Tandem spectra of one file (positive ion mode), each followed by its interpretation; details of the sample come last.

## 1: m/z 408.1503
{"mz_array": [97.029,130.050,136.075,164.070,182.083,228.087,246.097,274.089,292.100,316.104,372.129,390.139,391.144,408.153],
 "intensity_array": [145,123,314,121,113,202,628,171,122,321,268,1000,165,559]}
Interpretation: Ion C16H26NO11+, likely [M+H]+ of C16H25NO11; structure open. (p = 0.74). It comes off at 28 s.
Annotated peaks: 97.029: C5H5O2+; 130.050: C5H8NO3+; 136.075: C8H10NO+; 164.070: C9H10NO2+; 228.087: C10H14NO5+; 246.097: C10H16NO6+; 372.129: C16H22NO9+ loss of 2 H2O; 390.139: C16H24NO10+ loss of H2O; 408.153: C16H26NO11+ precursor

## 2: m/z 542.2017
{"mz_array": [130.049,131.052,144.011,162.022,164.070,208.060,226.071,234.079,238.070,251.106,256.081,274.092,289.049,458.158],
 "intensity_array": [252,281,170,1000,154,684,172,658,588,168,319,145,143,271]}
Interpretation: Not annotated. It comes off at 36 s.

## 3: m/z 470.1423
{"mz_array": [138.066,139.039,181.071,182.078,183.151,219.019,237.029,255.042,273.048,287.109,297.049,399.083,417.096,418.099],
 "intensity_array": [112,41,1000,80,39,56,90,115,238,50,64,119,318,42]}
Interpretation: No confident match or formula. It comes off at 45 s.

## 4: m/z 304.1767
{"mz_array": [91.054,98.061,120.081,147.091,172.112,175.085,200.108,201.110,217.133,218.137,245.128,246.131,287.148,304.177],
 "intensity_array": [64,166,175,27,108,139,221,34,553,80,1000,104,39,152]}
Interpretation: Likely N=C(N)NCCCC1NC(=O)C(Cc2ccccc2)NC1=O or a close isomer (C15H21N5O2, [M+H]+). Likely class: Carboxylic acids and derivatives. (p = 0.79). It comes off at 58 s.
Candidates for C15H21N5O2 [M+H]+, with the chance of each: N=C(N)NCCCC1NC(=O)C(Cc2ccccc2)NC1=O, p=0.79; other, p=0.21
Annotated peaks: 91.054: C7H7+; 120.081: C8H10N+; 172.112: C12H14N+; 175.085: C8H9N5+•; 200.108: C13H14NO+; 217.133: C13H17N2O+ loss of C2H5N3O; 245.128: C14H17N2O2+ loss of CH5N3; 304.177: C15H22N5O2+ precursor

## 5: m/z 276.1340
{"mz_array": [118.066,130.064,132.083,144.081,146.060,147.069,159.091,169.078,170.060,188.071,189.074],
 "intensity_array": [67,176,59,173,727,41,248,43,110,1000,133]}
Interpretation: Likely Alanyl-tryptophan, CC(N)C(=O)NC(Cc1c[nH]c2ccccc12)C(=O)O or a close isomer (C14H17N3O3, [M+H]+). Likely class: Carboxylic acids and derivatives. (p = 0.71). It comes off at 107 s.
Candidates for C14H17N3O3 [M+H]+, with the chance of each: Alanyl-tryptophan, CC(N)C(=O)NC(Cc1c[nH]c2ccccc12)C(=O)O, p=0.71; other, p=0.29
Annotated peaks: 118.066: C8H8N+; 144.081: C10H10N+; 146.060: C9H8NO+; 159.091: C10H11N2+; 170.060: C11H8NO+; 188.071: C11H10NO2+ loss of C3H8N2O

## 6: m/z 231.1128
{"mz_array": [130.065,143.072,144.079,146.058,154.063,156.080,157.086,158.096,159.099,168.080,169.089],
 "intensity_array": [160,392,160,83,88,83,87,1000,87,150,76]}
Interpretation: [M+H]+ of C13H14N2O2, probably Tetrahydroharman-3-carboxylic acid, CC1NC(C(=O)O)Cc2c1[nH]c1ccccc21. Likely class: Harmala alkaloids. (p = 0.73). It comes off at 118 s.
Candidates for C13H14N2O2 [M+H]+, with the chance of each: Tetrahydroharman-3-carboxylic acid, CC1NC(C(=O)O)Cc2c1[nH]c1ccccc21, p=0.73; CC1c2c([nH]c3ccccc23)CNC1C(=O)O, p=0.04; other, p=0.23
Annotated peaks: 130.065: C9H8N+ indolylmethyl (quinolinium); 156.080: C11H10N+ loss of C2H5NO2; 158.096: C11H12N+ loss of C2H3NO2; 168.080: C12H10N+ loss of CH5NO2

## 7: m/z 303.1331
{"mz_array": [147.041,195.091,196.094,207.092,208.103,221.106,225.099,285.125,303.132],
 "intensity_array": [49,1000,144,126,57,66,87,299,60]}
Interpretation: Tentatively Aspergillspin B, OCC(O)C(O)CC(O)c1nccc2c1[nH]c1ccccc12 (C16H18N2O4, [M+H]+). Likely class: Harmala alkaloids. (p = 0.62). It comes off at 149 s.
Candidates for C16H18N2O4 [M+H]+, with the chance of each: Aspergillspin B, OCC(O)C(O)CC(O)c1nccc2c1[nH]c1ccccc12, p=0.62; other, p=0.38
Annotated peaks: 195.091: C13H11N2+; 207.092: C14H11N2+ loss of C2H8O4; 285.125: C16H17N2O3+ loss of H2O; 303.132: C16H19N2O4+ precursor

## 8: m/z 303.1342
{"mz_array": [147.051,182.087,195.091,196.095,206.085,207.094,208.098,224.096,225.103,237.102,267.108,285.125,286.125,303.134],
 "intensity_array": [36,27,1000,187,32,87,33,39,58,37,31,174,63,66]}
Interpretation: Ion formula probably C16H19N2O4+. Another ion of the same compound would help confirm this. (p = 0.68). It comes off at 151 s.
Annotated peaks: 195.091: C13H11N2+; 225.103: C14H13N2O+ loss of C2H6O3; 285.125: C16H17N2O3+ loss of H2O; 303.134: C16H19N2O4+ precursor

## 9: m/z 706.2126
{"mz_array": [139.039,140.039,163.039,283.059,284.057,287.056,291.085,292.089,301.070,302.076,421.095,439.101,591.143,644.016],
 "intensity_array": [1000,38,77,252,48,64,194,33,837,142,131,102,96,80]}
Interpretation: Ion formula probably C36H36NO14+. (p = 0.51). It comes off at 158 s.
Annotated peaks: 139.039: C7H7O3+; 163.039: C9H7O3+; 283.059: C16H11O5+; 287.056: C15H11O6+; 291.085: C15H15O6+; 301.070: C16H13O6+; 421.095: C26H15NO5+•; 439.101: C23H19O9+

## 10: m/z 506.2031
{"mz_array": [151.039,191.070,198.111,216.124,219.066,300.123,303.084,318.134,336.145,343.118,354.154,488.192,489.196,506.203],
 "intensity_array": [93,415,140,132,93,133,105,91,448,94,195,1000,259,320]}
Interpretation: Ion C25H32NO10+, likely [M+H]+ of C25H31NO10; structure open. (p = 0.84). It comes off at 191 s.
Annotated peaks: 151.039: C8H7O3+; 191.070: C11H11O3+; 198.111: C10H16NO3+; 216.124: C10H18NO4+; 219.066: C12H11O4+; 300.123: C17H18NO4+; 318.134: C17H20NO5+; 336.145: C17H22NO6+; 343.118: C19H19O6+; 354.154: C17H24NO7+; 488.192: C25H30NO9+ loss of H2O; 506.203: C25H32NO10+ precursor

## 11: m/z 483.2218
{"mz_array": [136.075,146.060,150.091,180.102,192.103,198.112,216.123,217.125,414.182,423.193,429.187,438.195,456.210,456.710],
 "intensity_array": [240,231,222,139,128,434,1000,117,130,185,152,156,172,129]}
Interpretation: Losses from the precursor: HCN to 456.210. It comes off at 195 s.

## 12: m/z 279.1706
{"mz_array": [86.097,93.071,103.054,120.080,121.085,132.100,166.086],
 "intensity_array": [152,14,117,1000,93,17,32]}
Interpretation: Tentatively H-Phe-Leu-OH, CC(C)CC(NC(=O)C(N)Cc1ccccc1)C(=O)O or a related isomer (C15H22N2O3, [M+H]+). (p = 0.55). It comes off at 211 s.
Annotated peaks: 86.097: C5H12N+; 103.054: C8H7+; 120.080: C8H10N+

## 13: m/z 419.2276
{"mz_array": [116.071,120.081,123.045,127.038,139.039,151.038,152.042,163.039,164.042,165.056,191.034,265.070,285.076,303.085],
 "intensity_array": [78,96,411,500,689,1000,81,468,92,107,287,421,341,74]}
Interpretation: Ion formula probably C21H31N4O5+. (p = 0.60). It comes off at 223 s.
Annotated peaks: 116.071: C5H10NO2+; 120.081: C8H10N+; 123.045: C7H7O2+; 127.038: C6H7O3+; 139.039: C7H7O3+; 151.038: C8H7O3+; 163.039: C9H7O3+; 165.056: C12H7N+•; 265.070: C11H11N3O5+•

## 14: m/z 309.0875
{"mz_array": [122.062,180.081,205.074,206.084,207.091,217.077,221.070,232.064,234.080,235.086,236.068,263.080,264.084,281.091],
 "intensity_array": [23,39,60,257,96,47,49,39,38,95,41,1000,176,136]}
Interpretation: [M+H]+ of C17H12N2O4, probably Flazin, O=C(O)c1cc2c([nH]c3ccccc32)c(-c2ccc(CO)o2)n1. Likely class: Harmala alkaloids. (p = 0.81). It comes off at 277 s.
Candidates for C17H12N2O4 [M+H]+, with the chance of each: Flazin, O=C(O)c1cc2c([nH]c3ccccc32)c(-c2ccc(CO)o2)n1, p=0.81; other, p=0.19
Annotated peaks: 206.084: C14H10N2+•; 207.091: C14H11N2+; 217.077: C15H9N2+ loss of C2H4O4; 221.070: C14H9N2O+ loss of C3H4O3; 235.086: C15H11N2O+ loss of C2H2O3; 263.080: C16H11N2O2+ loss of CH2O2; 281.091: C16H13N2O3+ loss of CO

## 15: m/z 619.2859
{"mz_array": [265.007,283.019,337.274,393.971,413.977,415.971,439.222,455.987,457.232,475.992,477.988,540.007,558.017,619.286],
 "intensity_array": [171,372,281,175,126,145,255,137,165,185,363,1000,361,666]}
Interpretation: Composition C27H49NaO12P+; not identified further. This scan alone may not settle the call. Some main peaks are unassigned, so the spectrum may be mixed. It comes off at 395 s.

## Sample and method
Source given for the study: food metagenome
MS platform: maXis
Sample: extract: ethanol-water (19:1); setting: solid material, frozen; method: C18 reverse phase UHPLC, ESI positive, Bruker maXis impact HD; food category: food_source_complex; material: Fruit_chocolate_covered
Dataset: GFOP - Food - Beverage - Data set 1
